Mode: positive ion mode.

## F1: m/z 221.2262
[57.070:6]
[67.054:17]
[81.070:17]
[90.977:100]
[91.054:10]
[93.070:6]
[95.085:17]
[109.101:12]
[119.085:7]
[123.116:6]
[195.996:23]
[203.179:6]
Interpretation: The ion is C16H29+. This ion alone may not settle the call. Some main peaks are unassigned, so the spectrum may be mixed. It comes off at 0.2 min.

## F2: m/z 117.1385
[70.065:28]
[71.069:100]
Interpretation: Ion formula probably C6H17N2+. Some main peaks are unassigned, so the spectrum may be mixed. It comes off at 0.2 min.

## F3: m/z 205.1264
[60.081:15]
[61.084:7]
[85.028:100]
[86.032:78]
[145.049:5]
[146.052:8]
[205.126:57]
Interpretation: The ion is C9H18NO4+. What was isolated is the M+1 isotope of that ion. (p = 0.98). It comes off at 0.3 min.

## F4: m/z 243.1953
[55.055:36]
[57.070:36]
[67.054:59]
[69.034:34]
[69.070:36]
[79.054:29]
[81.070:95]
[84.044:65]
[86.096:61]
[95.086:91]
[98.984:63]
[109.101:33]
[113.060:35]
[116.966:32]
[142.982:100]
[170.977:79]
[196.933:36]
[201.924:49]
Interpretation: By mass alone: 113.060 C6H9O2+, 109.101 C8H13+, 95.086 C7H11+, 81.070 C6H9+, 69.070 C5H9+, 69.034 C4H5O+, 67.054 C5H7+, 57.070 C4H9+, 55.055 C4H7+. No confident formula. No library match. It comes off at 0.7 min.

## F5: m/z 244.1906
[55.054:22] <C4H7+ (loss of C9H19NO3)>
[55.935:8]
[56.965:11]
[67.054:10] <C5H7+ (loss of C8H19NO3)>
[69.070:9] <C5H9+ (loss of C8H17NO3)>
[81.070:19] <C6H9+ (loss of C7H17NO3)>
[83.086:13] <C6H11+ (loss of C7H15NO3)>
[85.028:20] <C4H5O2+ (loss of C9H21NO)>
[86.096:12] <C5H12N+ (loss of C8H14O3)>
[93.070:12] <C7H9+ (loss of C6H17NO3)>
[95.085:10] <C7H11+ (loss of C6H15NO3)>
[97.101:11] <C7H13+ (loss of C6H13NO3)>
[107.085:8] <C8H11+ (loss of C5H15NO3)>
[112.051:38]
[163.148:11] <C12H19+ (loss of CH7NO3)>
[203.883:30]
[205.899:8]
[226.180:100] <C13H24NO2+ (loss of H2O)>
Interpretation: C13H26NO3+; most likely C13H25NO3 as [M+H]+. No structure assigned. (p = 0.85). It comes off at 1.7 min.
Chance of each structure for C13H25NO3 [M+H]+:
- 38% N-Undecanoylglycine, CCCCCCCCCCC(=O)NCC(=O)O
- 62% other

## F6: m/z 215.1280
[55.055:10] <C4H7+ (loss of C7H12O4)>
[57.034:17] <C3H5O+ (loss of C8H14O3)>
[57.070:9] <C4H9+ (loss of C7H10O4)>
[67.054:27] <C5H7+ (loss of C6H12O4)>
[69.070:15] <C5H9+ (loss of C6H10O4)>
[71.049:10] <C4H7O+ (loss of C7H12O3)>
[72.081:11]
[79.054:8] <C6H7+ (loss of C5H12O4)>
[81.070:22] <C6H9+ (loss of C5H10O4)>
[85.065:5] <C5H9O+ (loss of C6H10O3)>
[91.054:10] <C7H7+ (loss of C4H12O4)>
[93.070:5] <C7H9+ (loss of C4H10O4)>
[95.086:100] <C7H11+ (loss of C4H8O4)>
[97.065:9] <C6H9O+ (loss of C5H10O3)>
[105.070:8] <C8H9+ (loss of C3H10O4)>
[109.101:12] <C8H13+ (loss of C3H6O4)>
[133.101:9] <C10H13+ (loss of CH6O4)>
[215.126:32] <precursor>
Interpretation: C11H19O4+; most likely C11H18O4 as [M+H]+. No structure assigned. (p = 0.81). It comes off at 2.0 min.

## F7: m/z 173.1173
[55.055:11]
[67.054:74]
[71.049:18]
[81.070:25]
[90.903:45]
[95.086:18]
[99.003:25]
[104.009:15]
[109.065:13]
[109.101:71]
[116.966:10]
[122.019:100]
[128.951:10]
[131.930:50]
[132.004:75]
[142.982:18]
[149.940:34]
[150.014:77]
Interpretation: C9H17O3+; most likely C9H16O3 as [M+H]+. No structure assigned. Some main peaks are unassigned, so the spectrum may be mixed. It comes off at 2.0 min.

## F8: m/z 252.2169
[55.055:11] <C4H7+ (loss of C8H23NO4)>
[59.049:19] <C3H7O+ (loss of C9H23NO3)>
[67.054:9] <C5H7+ (loss of C7H23NO4)>
[69.070:7] <C5H9+ (loss of C7H21NO4)>
[70.065:6]
[73.065:100] <C4H9O+ (loss of C8H21NO3)>
[79.054:7] <C6H7+ (loss of C6H23NO4)>
[81.070:7] <C6H9+ (loss of C6H21NO4)>
[91.054:9] <C7H7+ (loss of C5H23NO4)>
[93.070:20] <C7H9+ (loss of C5H21NO4)>
[105.070:10] <C8H9+ (loss of C4H21NO4)>
[107.085:8] <C8H11+ (loss of C4H19NO4)>
[114.066:66]
[131.107:26] <C7H15O2+ (loss of C5H15NO2)>
[136.062:21]
[139.112:7] <C9H15O+ (loss of C3H15NO3)>
[207.159:27] <C10H23O4+ (loss of C2H7N)>
[229.075:9]
Interpretation: C12H30NO4+; most likely C12H26O4 as [M+NH4]+. No structure assigned. A better scan would help confirm this. (p = 0.72). It comes off at 2.4 min.
Chance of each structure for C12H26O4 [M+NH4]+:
- 27% 2-[2-(2-ethoxypropoxy)propoxy]-1-methoxypropane, CCOC(C)COC(C)COC(C)COC
- 12% 1-ethoxy-2-[2-(2-methoxypropoxy)propoxy]propane, CCOCC(C)OCC(C)OCC(C)OC
- 61% other

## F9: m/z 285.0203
[58.995:7] <C2H3S+>
[60.991:26]
[65.039:9] <C5H5+>
[68.050:11] <C4H6N+>
[88.986:6]
[92.049:28] <C6H6N+ (loss of C4H4ClN3O2S)>
[108.044:66] <C6H6NO+ (loss of C4H4ClN3OS)>
[110.060:7] <C6H8NO+ (loss of C4H2ClN3OS)>
[130.017:7] <C4H5ClN3+ (loss of C6H5NO2S)>
[152.016:4] <C7H6NOS+ (loss of C3H4ClN3O)>
[156.011:100] <C6H6NO2S+ (loss of C4H4ClN3)>
[164.016:52] <C8H6NOS+ (loss of C2H4ClN3O)>
[179.007:15]
[197.964:10]
[236.995:9]
[238.991:53] <C9H6ClN3OS+•>
[285.020:6] <precursor>
Interpretation: Ion formula probably C10H10ClN4O2S+. This spectrum alone may not be enough to confirm it. (p = 0.63). It comes off at 2.4 min.
Chance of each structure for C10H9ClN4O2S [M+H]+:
- 45% Sulfachloropyridazine, Nc1ccc(S(=O)(=O)Nc2ccc(Cl)nn2)cc1
- 6% Sulfaclozine, Nc1ccc(S(=O)(=O)Nc2cncc(Cl)n2)cc1
- 49% other

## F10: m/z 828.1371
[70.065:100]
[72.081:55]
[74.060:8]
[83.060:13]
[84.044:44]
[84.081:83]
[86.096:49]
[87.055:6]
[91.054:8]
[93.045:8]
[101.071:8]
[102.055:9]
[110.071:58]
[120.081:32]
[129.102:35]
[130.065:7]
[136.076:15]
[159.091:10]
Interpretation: By mass alone: 159.091 C10H11N2+, 136.076 C8H10NO+, 130.065 C9H8N+, 129.102 C6H13N2O+, 120.081 C8H10N+, 110.071 C5H8N3+, 102.055 C4H8NO2+, 101.071 C4H9N2O+, 93.045 C5H5N2+, 91.054 C7H7+, 87.055 C3H7N2O+, 86.096 C5H12N+, 84.081 C5H10N+, 84.044 C4H6NO+, 83.060 C4H7N2+, 74.060 C3H8NO+, 72.081 C4H10N+, 70.065 C4H8N+. No confident formula. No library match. It comes off at 2.4 min.

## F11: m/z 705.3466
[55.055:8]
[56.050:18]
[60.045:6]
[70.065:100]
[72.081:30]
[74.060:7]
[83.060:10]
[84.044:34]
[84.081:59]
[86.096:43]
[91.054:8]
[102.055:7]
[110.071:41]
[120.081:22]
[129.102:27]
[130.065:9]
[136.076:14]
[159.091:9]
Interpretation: By mass alone: 159.091 C10H11N2+, 136.076 C8H10NO+, 130.065 C9H8N+, 129.102 C6H13N2O+, 120.081 C8H10N+, 110.071 C5H8N3+, 102.055 C4H8NO2+, 91.054 C7H7+, 86.096 C5H12N+, 84.081 C5H10N+, 84.044 C4H6NO+, 83.060 C4H7N2+, 74.060 C3H8NO+, 72.081 C4H10N+, 70.065 C4H8N+, 60.045 C2H6NO+, 56.050 C3H6N+, 55.055 C4H7+. No confident formula. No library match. It comes off at 2.4 min.

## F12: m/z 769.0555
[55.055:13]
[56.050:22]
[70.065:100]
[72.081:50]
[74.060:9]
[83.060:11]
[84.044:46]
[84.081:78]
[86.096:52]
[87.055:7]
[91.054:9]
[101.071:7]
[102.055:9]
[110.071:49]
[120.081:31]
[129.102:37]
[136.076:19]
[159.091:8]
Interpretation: By mass alone: 159.091 C10H11N2+, 136.076 C8H10NO+, 129.102 C6H13N2O+, 120.081 C8H10N+, 110.071 C5H8N3+, 102.055 C4H8NO2+, 101.071 C4H9N2O+, 91.054 C7H7+, 87.055 C3H7N2O+, 86.096 C5H12N+, 84.081 C5H10N+, 84.044 C4H6NO+, 83.060 C4H7N2+, 74.060 C3H8NO+, 72.081 C4H10N+, 70.065 C4H8N+, 56.050 C3H6N+, 55.055 C4H7+. No confident formula. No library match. It comes off at 2.4 min.

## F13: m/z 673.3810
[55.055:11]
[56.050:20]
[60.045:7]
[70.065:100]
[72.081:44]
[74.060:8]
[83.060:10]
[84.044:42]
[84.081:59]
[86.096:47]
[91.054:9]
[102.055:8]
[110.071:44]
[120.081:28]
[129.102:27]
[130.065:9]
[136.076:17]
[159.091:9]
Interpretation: By mass alone: 159.091 C10H11N2+, 136.076 C8H10NO+, 130.065 C9H8N+, 129.102 C6H13N2O+, 120.081 C8H10N+, 110.071 C5H8N3+, 102.055 C4H8NO2+, 91.054 C7H7+, 86.096 C5H12N+, 84.081 C5H10N+, 84.044 C4H6NO+, 83.060 C4H7N2+, 74.060 C3H8NO+, 72.081 C4H10N+, 70.065 C4H8N+, 60.045 C2H6NO+, 56.050 C3H6N+, 55.055 C4H7+. No confident formula. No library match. It comes off at 2.4 min.

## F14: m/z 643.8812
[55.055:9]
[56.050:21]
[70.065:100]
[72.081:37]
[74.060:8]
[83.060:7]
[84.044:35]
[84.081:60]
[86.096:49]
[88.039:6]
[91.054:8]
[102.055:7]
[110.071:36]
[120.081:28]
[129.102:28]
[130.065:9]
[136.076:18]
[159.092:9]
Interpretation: By mass alone: 159.092 C10H11N2+, 136.076 C8H10NO+, 130.065 C9H8N+, 129.102 C6H13N2O+, 120.081 C8H10N+, 110.071 C5H8N3+, 102.055 C4H8NO2+, 91.054 C7H7+, 88.039 C3H6NO2+, 86.096 C5H12N+, 84.081 C5H10N+, 84.044 C4H6NO+, 83.060 C4H7N2+, 74.060 C3H8NO+, 72.081 C4H10N+, 70.065 C4H8N+, 56.050 C3H6N+, 55.055 C4H7+. No confident formula. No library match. It comes off at 2.5 min.

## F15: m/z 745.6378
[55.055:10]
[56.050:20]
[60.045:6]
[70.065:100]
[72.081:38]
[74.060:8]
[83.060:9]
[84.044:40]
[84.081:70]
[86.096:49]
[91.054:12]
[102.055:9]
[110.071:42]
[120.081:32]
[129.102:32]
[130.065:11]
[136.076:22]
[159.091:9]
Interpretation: By mass alone: 159.091 C10H11N2+, 136.076 C8H10NO+, 130.065 C9H8N+, 129.102 C6H13N2O+, 120.081 C8H10N+, 110.071 C5H8N3+, 102.055 C4H8NO2+, 91.054 C7H7+, 86.096 C5H12N+, 84.081 C5H10N+, 84.044 C4H6NO+, 83.060 C4H7N2+, 74.060 C3H8NO+, 72.081 C4H10N+, 70.065 C4H8N+, 60.045 C2H6NO+, 56.050 C3H6N+, 55.055 C4H7+. No confident formula. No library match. It comes off at 2.5 min.

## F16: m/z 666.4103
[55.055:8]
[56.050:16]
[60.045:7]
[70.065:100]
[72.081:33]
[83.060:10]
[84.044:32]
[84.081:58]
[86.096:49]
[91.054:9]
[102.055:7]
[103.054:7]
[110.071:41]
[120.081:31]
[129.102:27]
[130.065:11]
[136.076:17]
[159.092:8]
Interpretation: By mass alone: 159.092 C10H11N2+, 136.076 C8H10NO+, 130.065 C9H8N+, 129.102 C6H13N2O+, 120.081 C8H10N+, 110.071 C5H8N3+, 103.054 C8H7+, 102.055 C4H8NO2+, 91.054 C7H7+, 86.096 C5H12N+, 84.081 C5H10N+, 84.044 C4H6NO+, 83.060 C4H7N2+, 72.081 C4H10N+, 70.065 C4H8N+, 60.045 C2H6NO+, 56.050 C3H6N+, 55.055 C4H7+. Candidate ion formulas, none certain: C38H56N3O7+ 0.22. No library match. It comes off at 2.5 min.

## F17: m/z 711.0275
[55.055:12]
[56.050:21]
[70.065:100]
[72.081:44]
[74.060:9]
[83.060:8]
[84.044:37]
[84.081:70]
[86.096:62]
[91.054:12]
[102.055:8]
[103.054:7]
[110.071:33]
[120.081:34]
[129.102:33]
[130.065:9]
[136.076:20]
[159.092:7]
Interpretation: By mass alone: 159.092 C10H11N2+, 136.076 C8H10NO+, 130.065 C9H8N+, 129.102 C6H13N2O+, 120.081 C8H10N+, 110.071 C5H8N3+, 103.054 C8H7+, 102.055 C4H8NO2+, 91.054 C7H7+, 86.096 C5H12N+, 84.081 C5H10N+, 84.044 C4H6NO+, 83.060 C4H7N2+, 74.060 C3H8NO+, 72.081 C4H10N+, 70.065 C4H8N+, 56.050 C3H6N+, 55.055 C4H7+. No confident formula. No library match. It comes off at 2.5 min.

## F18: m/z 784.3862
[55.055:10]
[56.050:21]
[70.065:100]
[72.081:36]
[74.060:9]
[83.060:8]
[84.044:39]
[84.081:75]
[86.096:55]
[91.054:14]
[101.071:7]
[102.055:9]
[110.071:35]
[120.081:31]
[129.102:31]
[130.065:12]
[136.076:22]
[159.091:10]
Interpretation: By mass alone: 159.091 C10H11N2+, 136.076 C8H10NO+, 130.065 C9H8N+, 129.102 C6H13N2O+, 120.081 C8H10N+, 110.071 C5H8N3+, 102.055 C4H8NO2+, 101.071 C4H9N2O+, 91.054 C7H7+, 86.096 C5H12N+, 84.081 C5H10N+, 84.044 C4H6NO+, 83.060 C4H7N2+, 74.060 C3H8NO+, 72.081 C4H10N+, 70.065 C4H8N+, 56.050 C3H6N+, 55.055 C4H7+. No confident formula. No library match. It comes off at 2.5 min.

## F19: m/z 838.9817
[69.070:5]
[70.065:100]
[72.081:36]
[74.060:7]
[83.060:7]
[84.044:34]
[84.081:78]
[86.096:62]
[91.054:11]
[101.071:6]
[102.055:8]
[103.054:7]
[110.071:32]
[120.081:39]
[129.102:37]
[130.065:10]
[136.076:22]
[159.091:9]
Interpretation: By mass alone: 159.091 C10H11N2+, 136.076 C8H10NO+, 130.065 C9H8N+, 129.102 C6H13N2O+, 120.081 C8H10N+, 110.071 C5H8N3+, 103.054 C8H7+, 102.055 C4H8NO2+, 101.071 C4H9N2O+, 91.054 C7H7+, 86.096 C5H12N+, 84.081 C5H10N+, 84.044 C4H6NO+, 83.060 C4H7N2+, 74.060 C3H8NO+, 72.081 C4H10N+, 70.065 C4H8N+, 69.070 C5H9+. No confident formula. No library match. It comes off at 2.5 min.

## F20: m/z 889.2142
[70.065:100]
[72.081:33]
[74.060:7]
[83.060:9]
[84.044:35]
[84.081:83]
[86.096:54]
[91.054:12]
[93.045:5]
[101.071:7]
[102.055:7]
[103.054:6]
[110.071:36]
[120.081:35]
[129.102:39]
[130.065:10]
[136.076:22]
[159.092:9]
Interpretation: By mass alone: 159.092 C10H11N2+, 136.076 C8H10NO+, 130.065 C9H8N+, 129.102 C6H13N2O+, 120.081 C8H10N+, 110.071 C5H8N3+, 103.054 C8H7+, 102.055 C4H8NO2+, 101.071 C4H9N2O+, 93.045 C5H5N2+, 91.054 C7H7+, 86.096 C5H12N+, 84.081 C5H10N+, 84.044 C4H6NO+, 83.060 C4H7N2+, 74.060 C3H8NO+, 72.081 C4H10N+, 70.065 C4H8N+. No confident formula. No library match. It comes off at 2.5 min.

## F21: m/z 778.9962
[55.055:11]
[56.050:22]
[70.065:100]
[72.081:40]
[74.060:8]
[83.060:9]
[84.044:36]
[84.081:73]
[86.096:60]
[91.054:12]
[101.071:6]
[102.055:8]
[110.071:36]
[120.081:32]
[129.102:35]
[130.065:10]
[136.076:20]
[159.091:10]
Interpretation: By mass alone: 159.091 C10H11N2+, 136.076 C8H10NO+, 130.065 C9H8N+, 129.102 C6H13N2O+, 120.081 C8H10N+, 110.071 C5H8N3+, 102.055 C4H8NO2+, 101.071 C4H9N2O+, 91.054 C7H7+, 86.096 C5H12N+, 84.081 C5H10N+, 84.044 C4H6NO+, 83.060 C4H7N2+, 74.060 C3H8NO+, 72.081 C4H10N+, 70.065 C4H8N+, 56.050 C3H6N+, 55.055 C4H7+. No confident formula. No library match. It comes off at 2.6 min.

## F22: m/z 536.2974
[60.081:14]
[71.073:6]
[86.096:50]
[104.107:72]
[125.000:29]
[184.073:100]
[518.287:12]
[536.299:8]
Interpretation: Neutral losses: H2O to 518.287. Candidate ion formulas, none certain: C25H47NO9P+ 0.67; C30H43NNaO6+ 0.17; C27H47KNO7+ 0.16. Top candidate: [M+H]+ of C25H46NO9P. Assuming C25H47NO9P+: peaks explained: 518.287 C25H45NO8P+, 184.073 C5H15NO4P+, 125.000 C2H6O4P+, 104.107 C5H14NO+, 86.096 C5H12N+, 60.081 C3H10N+. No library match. It comes off at 2.6 min.

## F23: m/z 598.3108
[60.081:8] <C3H10N+>
[71.073:6]
[86.096:38] <C5H12N+>
[91.054:4] <C7H7+>
[104.107:100] <C5H14NO+>
[125.000:8]
[146.982:10] <C2H5NaO4P+>
[184.073:27]
[415.245:14]
[539.238:38] <C25H41NaO9P+ (loss of C3H9N)>
[598.311:12] <precursor>
Interpretation: Ion formula probably C28H50NNaO9P+. (p = 0.59). It comes off at 2.7 min.

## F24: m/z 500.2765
[62.060:39] <C2H8NO+>
[67.054:42] <C5H7+>
[79.054:37] <C6H7+>
[81.070:34] <C6H9+>
[91.054:58] <C7H7+>
[93.070:35] <C7H9+>
[95.085:24] <C7H11+>
[98.984:17] <H4O4P+>
[105.070:36] <C8H9+>
[117.070:43] <C9H9+>
[119.086:23] <C9H11+>
[131.085:46] <C10H11+>
[145.101:24] <C11H13+>
[201.164:24] <C15H21+>
[243.211:19] <C18H27+>
[267.211:33] <C20H27+>
[285.221:41] <C20H29O+>
[359.258:100] <C23H35O3+ (loss of C2H8NO4P)>
Interpretation: Likely the lipid LPE 20:5 (C25H42NO7P, [M+H]+). (p = 0.84). It comes off at 2.7 min.

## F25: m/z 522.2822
[60.081:7] <C3H10N+>
[67.054:6] <C5H7+>
[81.070:6] <C6H9+>
[86.096:34] <C5H12N+>
[88.039:8] <C3H6NO2+>
[95.085:5] <C7H11+>
[98.984:7] <H4O4P+>
[104.107:7] <C5H14NO+>
[106.050:4] <C3H8NO3+>
[125.000:24] <C2H6O4P+>
[184.073:100] <C5H15NO4P+>
[337.273:14] <C21H37O3+ (loss of C3H8NO6P)>
Interpretation: Likely the lipid LPS 18:2 (C24H44NO9P, [M+H]+). A better scan would help confirm this. (p = 0.79). It comes off at 2.9 min.

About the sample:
Organism or sample type: Mus musculus
Instrument: Q Exactive
Preparation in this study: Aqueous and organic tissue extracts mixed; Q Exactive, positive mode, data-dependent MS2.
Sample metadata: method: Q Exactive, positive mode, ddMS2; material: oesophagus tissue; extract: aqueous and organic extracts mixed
Study: Mice GIMap Oesophagus Positive
